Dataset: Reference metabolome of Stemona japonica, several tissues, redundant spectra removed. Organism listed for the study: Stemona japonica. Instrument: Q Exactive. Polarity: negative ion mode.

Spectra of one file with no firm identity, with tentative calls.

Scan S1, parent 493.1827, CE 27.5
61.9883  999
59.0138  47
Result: Formula candidates: C23H29N2O10-, score 0.81.

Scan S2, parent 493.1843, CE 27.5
59.0138  999 C2H3O2-
71.0138  134 C3H3O2-
101.0244  87 C4H5O3-
89.0244  85 C3H5O3-
113.0245  69 C5H5O3-
85.0295  47 C4H5O2-
73.0294  42 C3H5O2-
119.0350  40 C4H7O4-
161.0455  36
413.2198  26
371.2100  20
Result: Ion formula probably C22H34ClO10-. Estimated probability 0.66.
Possible structures for C22H34O10 [M+Cl]- (probability): CC1=CC(=O)CC(C)(C)C1CCC(C)OC1OC(COC(=O)CC(=O)O)C(O)C(O)C1O (18%) | not listed (82%)

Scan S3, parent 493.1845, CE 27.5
59.0138  999 C2H3O2-
101.0245  359 C4H5O3-
73.0295  353 C3H5O2-
71.0138  195 C3H3O2-
113.0244  128 C5H5O3-
161.0458  121 C6H9O5-
83.0138  93 C4H3O2-
69.0941  80
149.0453  71 C5H9O5-
89.0245  65 C3H5O3-
61.9881  53
85.0294  48 C4H5O2-
191.0561  37
331.0459  37
131.0345  36
433.2800  33
119.0350  27
143.0351  27
221.0675  22
Result: Ion formula probably C22H34ClO10-. Estimated probability 0.66.
Possible structures for C22H34O10 [M+Cl]- (probability): CC1=CC(=O)CC(C)(C)C1CCC(C)OC1OC(COC(=O)CC(=O)O)C(O)C(O)C1O (18%) | not listed (82%)

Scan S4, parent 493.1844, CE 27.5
59.0138  999 C2H3O2-
73.0294  420 C3H5O2-
101.0244  320 C4H5O3-
71.0137  212 C3H3O2-
161.0455  117 C6H9O5-
83.0139  107 C4H3O2-
113.0245  106 C5H5O3-
89.0244  92 C3H5O3-
61.9882  85
149.0455  69 C5H9O5-
433.2801  50
191.0558  44 C7H11O6-
119.0345  37
85.0296  35
131.0346  31
143.0352  27
69.0344  25
331.0471  25
433.2130  25
221.0667  24
97.0295  20
99.0087  20
125.0246  20
Result: Ion formula probably C22H34ClO10-. Estimated probability 0.66.
Possible structures for C22H34O10 [M+Cl]- (probability): CC1=CC(=O)CC(C)(C)C1CCC(C)OC1OC(COC(=O)CC(=O)O)C(O)C(O)C1O (18%) | not listed (82%)

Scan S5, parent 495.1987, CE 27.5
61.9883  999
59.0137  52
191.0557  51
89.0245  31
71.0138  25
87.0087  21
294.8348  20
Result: Formula candidates: C23H31N2O10-, score 0.79. Under C23H31N2O10-: main product ions: 191.0557 C7H11O6-, 59.0137 C2H3O2-.

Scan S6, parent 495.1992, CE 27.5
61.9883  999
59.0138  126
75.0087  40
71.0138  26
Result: Small ions: 59.0138 C2H3O2-. Formula candidates: C23H31N2O10-, score 0.38.

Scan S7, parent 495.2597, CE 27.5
495.2597  999 C26H39O9- (precursor)
59.0138  72 C2H3O2-
71.0137  63 C3H3O2-
101.0244  50 C4H5O3-
85.0296  35 C4H5O2-
73.0294  29 C3H5O2-
61.9880  26
113.0248  24 C5H5O3-
83.0137  22 C4H3O2-
333.2066  18 C20H29O4-
427.2560  17
457.2681  16
144.0777  12
186.0878  11
57.0345  9 C3H5O-
191.0562  9 C7H11O6-
82.0071  6
87.0086  6 C3H3O3-
137.0244  6 C7H5O3-
53.9092  5
109.8849  5
259.9937  5
265.2426  5
274.0688  5
299.0043  5
313.0624  5
Result: Ion formula probably C26H39O9-. Estimated probability 0.85.

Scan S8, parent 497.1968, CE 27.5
269.0818  999 C16H13O4-
497.1947  525 C31H29O6- (precursor)
227.1077  512 C15H15O2-
239.0714  388 C15H11O3-
241.0868  255 C15H13O3-
211.0764  254 C14H11O2-
257.1184  147 C16H17O3-
136.0529  117 C8H8O2-•
226.0634  116 C14H10O3-•
225.0563  88 C14H9O3-
271.0613  88 C15H11O5-
239.1066  54
362.1164  53
270.0864  43
209.0604  40 C14H9O2-
225.0927  32
227.0711  26
240.0768  26
255.0663  26
199.0766  24
183.0820  21
255.1020  21
181.1031  20
228.1113  20
392.1236  20
Result: Ion formula probably C31H29O6-. Estimated probability 0.89.

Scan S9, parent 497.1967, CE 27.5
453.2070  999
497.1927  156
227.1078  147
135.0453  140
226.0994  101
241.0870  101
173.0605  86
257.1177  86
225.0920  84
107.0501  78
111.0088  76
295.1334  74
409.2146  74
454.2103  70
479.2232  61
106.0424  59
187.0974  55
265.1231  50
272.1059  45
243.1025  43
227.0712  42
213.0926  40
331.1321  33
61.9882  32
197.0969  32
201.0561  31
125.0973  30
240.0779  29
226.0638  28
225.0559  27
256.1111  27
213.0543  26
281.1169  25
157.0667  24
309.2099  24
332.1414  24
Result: Neutral losses: CO2 to 453.2070. Formula candidates: C31H29O6-, score 0.83; C23H33N2O8S-, score 0.10. Top candidate: [M-H]- of C31H30O6. Under C31H29O6-: main product ions: 453.2070 C30H29O4-, 295.1334 C19H19O3-, 265.1231 C18H17O2-, 257.1177 C16H17O3-, 243.1025 C15H15O3-, 241.0870 C15H13O3-, 227.1078 C15H15O2-, 227.0712 C14H11O3-, 225.0920 C15H13O2-, 213.0926 C14H13O2-, 187.0974 C9H15O4-, 173.0605 C11H9O2-, 135.0453 C8H7O2-, 111.0088 C5H3O3-, 107.0501 C7H7O-.

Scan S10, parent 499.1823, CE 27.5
205.0868  999 C12H13O3-
161.0972  458 C11H13O-
106.0424  238 C7H6O-•
61.9883  53
160.0404  48
322.0928  30
59.0137  27
150.0321  27
206.0903  26
Result: Tentatively CC(C)=CCc1cc(C(=O)O)ccc1OC1OC(COC2OCC(O)(CO)C2O)C(O)C(O)C1O or a related isomer (C23H32O12, [M-H]-). Estimated probability 0.51.
Possible structures for C23H32O12 [M-H]- (probability): CC(C)=CCc1cc(C(=O)O)ccc1OC1OC(COC2OCC(O)(CO)C2O)C(O)C(O)C1O (16%) | CC(C)=CCc1cc(C(=O)OC2OC(COC3OCC(O)(CO)C3O)C(O)C(O)C2O)ccc1O (in silico) (5%) | not listed (79%)

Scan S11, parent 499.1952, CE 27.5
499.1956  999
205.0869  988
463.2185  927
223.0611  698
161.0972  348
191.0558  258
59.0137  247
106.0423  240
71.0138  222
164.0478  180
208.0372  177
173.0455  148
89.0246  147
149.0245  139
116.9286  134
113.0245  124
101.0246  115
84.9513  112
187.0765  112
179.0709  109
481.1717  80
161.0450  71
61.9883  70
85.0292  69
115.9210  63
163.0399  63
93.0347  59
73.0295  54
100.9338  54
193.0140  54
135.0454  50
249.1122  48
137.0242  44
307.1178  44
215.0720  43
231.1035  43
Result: Neutral losses: HCl to 463.2185. Small ions: 113.0245 C5H5O3-, 101.0246 C4H5O3-, 93.0347 C6H5O-, 89.0246 C3H5O3-, 85.0292 C4H5O2-, 73.0295 C3H5O2-, 71.0138 C3H3O2-, 59.0137 C2H3O2-.

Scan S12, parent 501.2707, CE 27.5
59.0138  999 C2H3O2-
Result: Ion formula probably C25H41O10-. Estimated probability 0.84.

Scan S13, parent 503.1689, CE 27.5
305.1395  999 C17H21O5-
503.1677  615 C23H32ClO10- (precursor)
467.1921  468 C23H31O10-
287.1286  413 C17H19O4-
59.0138  361 C2H3O2-
231.1025  331 C14H15O3-
89.0244  272 C3H5O3-
243.1025  247 C15H15O3-
449.1808  237 C23H29O9-
205.0870  227 C12H13O3-
71.0138  216 C3H3O2-
215.1075  215 C14H15O2-
137.0606  203 C8H9O2-
206.0900  196
61.9883  178
207.0916  169
227.1081  160 C15H15O2-
269.1179  147 C17H17O3-
187.1124  132 C13H15O-
101.0241  123 C4H5O3-
179.0559  107 C6H11O6-
107.0502  106 C7H7O-
423.1651  104 C21H27O9-
119.0350  100 C4H7O4-
162.1008  91
393.1550  91
161.0971  85 C11H13O-
121.0659  82 C8H9O-
163.0765  82 C10H11O2-
125.0608  81 C7H9O2-
257.1188  81 C16H17O3-
106.0423  80
113.0245  80 C5H5O3-
245.1181  77 C15H17O3-
323.0969  72
434.1586  70
Result: Ion formula probably C23H32ClO10-. Estimated probability 0.88.

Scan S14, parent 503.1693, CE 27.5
305.1393  999 C17H21O5-
503.1667  209 C23H32ClO10- (precursor)
467.1924  140 C23H31O10-
269.1179  92 C17H17O3-
59.0138  88 C2H3O2-
227.1083  48 C15H15O2-
71.0138  45 C3H3O2-
163.0763  45 C10H11O2-
61.9884  41
89.0244  39
121.0656  39
231.1031  39
215.1081  38
306.1422  36
361.1513  36
251.1075  31
287.1285  27
101.0241  26
96.9600  25
107.0503  24
119.0504  24
139.0764  22
233.1184  22
113.0245  21
Result: C23H32ClO10-; most likely C23H32O10 as [M+Cl]-. No structure assigned. Estimated probability 0.86.

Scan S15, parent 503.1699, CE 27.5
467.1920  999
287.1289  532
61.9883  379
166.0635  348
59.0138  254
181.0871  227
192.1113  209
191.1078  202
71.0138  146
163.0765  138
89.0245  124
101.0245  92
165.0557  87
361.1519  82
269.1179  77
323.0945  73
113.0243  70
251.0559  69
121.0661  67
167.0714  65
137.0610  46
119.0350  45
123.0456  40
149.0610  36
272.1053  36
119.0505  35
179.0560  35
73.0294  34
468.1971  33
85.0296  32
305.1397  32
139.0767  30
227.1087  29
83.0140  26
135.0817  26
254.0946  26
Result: Small ions: 121.0661 C8H9O-, 113.0243 C5H5O3-, 101.0245 C4H5O3-, 89.0245 C3H5O3-, 71.0138 C3H3O2-, 59.0138 C2H3O2-.

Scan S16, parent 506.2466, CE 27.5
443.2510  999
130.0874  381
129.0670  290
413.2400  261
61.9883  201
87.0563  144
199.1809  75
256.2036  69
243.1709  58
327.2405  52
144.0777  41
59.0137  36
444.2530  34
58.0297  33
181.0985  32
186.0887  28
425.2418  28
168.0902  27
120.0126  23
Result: Small ions: 130.0874 C6H12NO2-, 129.0670 C5H9N2O2-, 87.0563 C3H7N2O-. Formula candidates: C20H36N5O10-, score 0.16.
